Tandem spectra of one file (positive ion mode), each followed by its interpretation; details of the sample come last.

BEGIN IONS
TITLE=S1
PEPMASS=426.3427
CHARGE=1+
89.0595 999 C4H9O2+
133.0859 385 C6H13O3+
71.0853 194 C5H11+
85.1010 122 C6H13+
283.1766 66
386.6787 57
177.1132 56
110.8405 47
137.9582 45
256.1996 43
END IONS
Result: [M+NH4]+ of C21H44O7; a weak lead is CCCCCCCCCOCCOCCOCCOCCOCCOCCO or something close to it. Class: Organooxygen compounds. Retention 9.8 min.
Possible structures for C21H44O7 [M+NH4]+ (probability): CCCCCCCCCOCCOCCOCCOCCOCCOCCO 37%; CC(C)CCCCCCOCCOCCOCCOCCOCCOCCO (in silico) 4%; other 59%

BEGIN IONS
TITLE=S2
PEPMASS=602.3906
89.0594 999 C4H9O2+
181.1223 708 C11H17O2+
167.1067 629 C10H15O2+
133.0857 478 C6H13O3+
125.0958 303 C8H13O+
185.1172 294 C10H17O3+
199.1327 286 C11H19O3+
143.0701 210 C7H11O3+
121.1009 201 C9H13+
383.2437 150 C21H35O6+
111.0802 147 C7H11O+
93.0696 128 C7H9+
125.0595 109 C7H9O2+
177.1122 104 C8H17O4+
107.0851 96 C8H11+
81.0695 82 C6H9+
87.0436 69 C4H7O2+
85.1009 69 C6H13+
END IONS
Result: Ion formula probably C31H56NO10+. Another ion of the same compound would help confirm this. Retention 9.8 min.

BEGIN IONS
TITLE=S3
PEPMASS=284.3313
284.3318 999 C19H42N+ precursor
60.0806 612 C3H10N+
57.0698 101 C4H9+
130.0654 90
116.9719 87
98.9612 87
115.9640 65
210.8844 53
233.8995 46
71.0856 45 C5H11+
145.9918 31
END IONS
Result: [M]+ of C19H42N; probably cetrimonium, CCCCCCCCCCCCCCCC[N+](C)(C)C or a near isomer. Class: Organonitrogen compounds. Retention 9.8 min.
Possible structures for C19H42N [M]+ (probability): cetrimonium, CCCCCCCCCCCCCCCC[N+](C)(C)C 76%; other 24%

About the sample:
Source: Amycolatopsis japonicum
MS platform: Orbitrap ID-X
Preparation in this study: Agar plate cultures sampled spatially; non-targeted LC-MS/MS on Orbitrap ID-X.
Sample: setting: agar plate
Title: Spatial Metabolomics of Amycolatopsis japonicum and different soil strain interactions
